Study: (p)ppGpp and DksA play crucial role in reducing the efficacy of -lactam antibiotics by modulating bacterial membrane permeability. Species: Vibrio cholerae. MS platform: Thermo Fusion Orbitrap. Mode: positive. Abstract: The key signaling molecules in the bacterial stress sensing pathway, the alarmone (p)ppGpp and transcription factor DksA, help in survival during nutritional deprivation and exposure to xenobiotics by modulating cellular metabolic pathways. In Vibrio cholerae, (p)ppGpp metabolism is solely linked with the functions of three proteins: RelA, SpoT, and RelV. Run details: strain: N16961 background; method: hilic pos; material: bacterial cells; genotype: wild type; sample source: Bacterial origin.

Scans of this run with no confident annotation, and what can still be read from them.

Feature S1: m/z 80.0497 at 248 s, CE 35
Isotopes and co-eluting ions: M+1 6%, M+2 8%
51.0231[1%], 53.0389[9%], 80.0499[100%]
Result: Ion formula C5H6N+; adduct and structure open.
Peaks: 51.0231 C4H3+ | 53.0389 C4H5+ | 80.0499 C5H6N+ precursor

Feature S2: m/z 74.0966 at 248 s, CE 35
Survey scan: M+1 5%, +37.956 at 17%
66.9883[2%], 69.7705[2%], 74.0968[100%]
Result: Tentative composition C4H12N+. A better scan would help confirm this.

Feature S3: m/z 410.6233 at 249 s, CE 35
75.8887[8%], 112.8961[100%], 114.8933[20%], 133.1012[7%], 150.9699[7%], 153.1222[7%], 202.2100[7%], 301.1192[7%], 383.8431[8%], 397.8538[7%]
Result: Reads as inorganic or metal-containing ion.

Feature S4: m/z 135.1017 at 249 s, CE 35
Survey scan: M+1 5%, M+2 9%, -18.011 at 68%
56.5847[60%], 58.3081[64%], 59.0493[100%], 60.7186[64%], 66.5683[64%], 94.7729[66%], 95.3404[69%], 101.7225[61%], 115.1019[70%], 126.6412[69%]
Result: Ion formula C6H15O3+; adduct and structure open. A better scan would help confirm this. Much of the strong signal is not assigned to this ion.

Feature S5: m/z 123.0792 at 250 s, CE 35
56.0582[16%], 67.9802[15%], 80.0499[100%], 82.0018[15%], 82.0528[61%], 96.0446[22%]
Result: By mass alone: 80.0499 C5H6N+. The spectrum may be mixed.

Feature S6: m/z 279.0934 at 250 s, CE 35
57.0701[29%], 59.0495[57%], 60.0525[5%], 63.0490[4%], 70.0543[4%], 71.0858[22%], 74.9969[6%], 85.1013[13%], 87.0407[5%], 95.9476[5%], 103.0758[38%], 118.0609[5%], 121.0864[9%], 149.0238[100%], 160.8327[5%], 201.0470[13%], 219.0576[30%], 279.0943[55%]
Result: Tentative composition C18H16OP+. The spectrum may be mixed.

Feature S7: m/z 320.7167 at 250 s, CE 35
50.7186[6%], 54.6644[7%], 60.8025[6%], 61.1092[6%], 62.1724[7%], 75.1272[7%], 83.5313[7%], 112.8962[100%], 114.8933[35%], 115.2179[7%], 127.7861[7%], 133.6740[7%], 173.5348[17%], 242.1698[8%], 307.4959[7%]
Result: Reads as inorganic or metal-containing ion. A better scan would help confirm this.

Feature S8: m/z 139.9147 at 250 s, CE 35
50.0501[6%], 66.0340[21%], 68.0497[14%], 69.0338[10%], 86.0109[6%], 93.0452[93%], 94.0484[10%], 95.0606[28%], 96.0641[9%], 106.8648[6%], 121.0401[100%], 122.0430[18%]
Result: Unknown. The spectrum may be mixed.

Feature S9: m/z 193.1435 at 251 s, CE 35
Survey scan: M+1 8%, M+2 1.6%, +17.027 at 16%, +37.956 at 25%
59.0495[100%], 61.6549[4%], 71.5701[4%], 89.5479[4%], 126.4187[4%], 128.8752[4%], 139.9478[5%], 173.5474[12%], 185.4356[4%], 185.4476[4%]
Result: Ion formula C9H21O4+; adduct and structure open.
Peaks: 59.0495 C3H7O+

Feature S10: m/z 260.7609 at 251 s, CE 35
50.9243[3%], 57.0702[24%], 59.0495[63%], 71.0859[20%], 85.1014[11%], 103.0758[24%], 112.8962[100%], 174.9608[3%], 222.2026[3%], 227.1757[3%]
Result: By mass alone: 59.0495 C3H7O+, 57.0702 C4H9+. The spectrum may be mixed.

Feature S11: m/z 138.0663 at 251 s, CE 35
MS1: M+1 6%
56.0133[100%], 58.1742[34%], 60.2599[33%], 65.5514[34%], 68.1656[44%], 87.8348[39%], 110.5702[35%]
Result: Ion formula C6H8N3O+; adduct and structure open. A better scan would help confirm this. Much of the strong signal is not assigned to this ion.

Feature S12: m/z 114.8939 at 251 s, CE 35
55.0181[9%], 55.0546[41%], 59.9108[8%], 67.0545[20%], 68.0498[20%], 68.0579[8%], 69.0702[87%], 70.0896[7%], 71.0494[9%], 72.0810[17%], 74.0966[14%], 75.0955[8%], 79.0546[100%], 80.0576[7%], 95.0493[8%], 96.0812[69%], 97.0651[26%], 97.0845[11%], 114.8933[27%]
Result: No confident match or formula.

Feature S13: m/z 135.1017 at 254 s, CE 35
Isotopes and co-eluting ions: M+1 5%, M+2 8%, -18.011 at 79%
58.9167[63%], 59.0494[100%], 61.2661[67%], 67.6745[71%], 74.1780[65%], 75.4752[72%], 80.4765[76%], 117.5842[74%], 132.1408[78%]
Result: Ion C6H15O3+, likely [M+H]+ of C6H14O3; structure open. Much of the strong signal is not assigned to this ion.

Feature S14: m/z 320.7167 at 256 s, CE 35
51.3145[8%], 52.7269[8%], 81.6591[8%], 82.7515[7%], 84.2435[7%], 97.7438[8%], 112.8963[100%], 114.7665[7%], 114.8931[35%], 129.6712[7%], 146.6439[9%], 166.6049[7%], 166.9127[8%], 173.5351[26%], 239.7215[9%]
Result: Reads as inorganic or metal-containing ion. A better scan would help confirm this.

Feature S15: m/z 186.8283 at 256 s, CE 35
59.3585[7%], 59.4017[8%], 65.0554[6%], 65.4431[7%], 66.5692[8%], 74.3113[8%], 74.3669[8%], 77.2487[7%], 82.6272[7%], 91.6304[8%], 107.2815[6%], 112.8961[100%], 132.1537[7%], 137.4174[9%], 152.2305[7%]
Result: Reads as inorganic or metal-containing ion. A better scan would help confirm this.

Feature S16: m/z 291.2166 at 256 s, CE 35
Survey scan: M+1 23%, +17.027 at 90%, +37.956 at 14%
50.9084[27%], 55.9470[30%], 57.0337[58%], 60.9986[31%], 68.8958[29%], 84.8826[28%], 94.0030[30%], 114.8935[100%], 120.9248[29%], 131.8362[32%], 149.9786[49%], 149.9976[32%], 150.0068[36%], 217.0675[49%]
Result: Tentative composition C15H31O5+. A better scan would help confirm this. Much of the strong signal is not assigned to this ion.

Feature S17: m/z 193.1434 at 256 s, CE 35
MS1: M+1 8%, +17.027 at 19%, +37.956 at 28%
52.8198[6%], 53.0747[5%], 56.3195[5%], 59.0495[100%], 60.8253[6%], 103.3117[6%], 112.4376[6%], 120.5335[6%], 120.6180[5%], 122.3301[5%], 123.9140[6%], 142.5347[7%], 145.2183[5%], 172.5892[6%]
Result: Ion formula C9H21O4+; adduct and structure open.
Peaks: 59.0495 C3H7O+

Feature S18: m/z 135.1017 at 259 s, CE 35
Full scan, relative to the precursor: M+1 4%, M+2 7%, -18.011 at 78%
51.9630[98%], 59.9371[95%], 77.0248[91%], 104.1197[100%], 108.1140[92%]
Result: Tentative composition C6H15O3+. Much of the strong signal is not assigned to this ion.

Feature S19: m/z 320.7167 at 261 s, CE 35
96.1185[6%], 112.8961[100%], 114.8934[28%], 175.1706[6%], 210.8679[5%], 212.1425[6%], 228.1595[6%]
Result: Reads as inorganic or metal-containing ion.

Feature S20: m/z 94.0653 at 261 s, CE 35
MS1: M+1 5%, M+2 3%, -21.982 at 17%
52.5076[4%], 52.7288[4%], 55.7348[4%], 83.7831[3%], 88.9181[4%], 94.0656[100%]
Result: Ion formula C6H8N+; adduct and structure open. A better scan would help confirm this.

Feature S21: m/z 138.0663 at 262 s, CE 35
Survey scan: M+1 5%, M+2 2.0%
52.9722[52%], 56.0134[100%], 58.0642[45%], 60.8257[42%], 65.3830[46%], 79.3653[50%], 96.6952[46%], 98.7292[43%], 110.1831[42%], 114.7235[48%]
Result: Tentative composition C6H8N3O+. Much of the strong signal is not assigned to this ion.

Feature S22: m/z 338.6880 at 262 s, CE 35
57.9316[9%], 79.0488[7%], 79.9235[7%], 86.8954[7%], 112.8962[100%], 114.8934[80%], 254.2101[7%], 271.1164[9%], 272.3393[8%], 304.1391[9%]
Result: Reads as inorganic or metal-containing ion. A better scan would help confirm this.
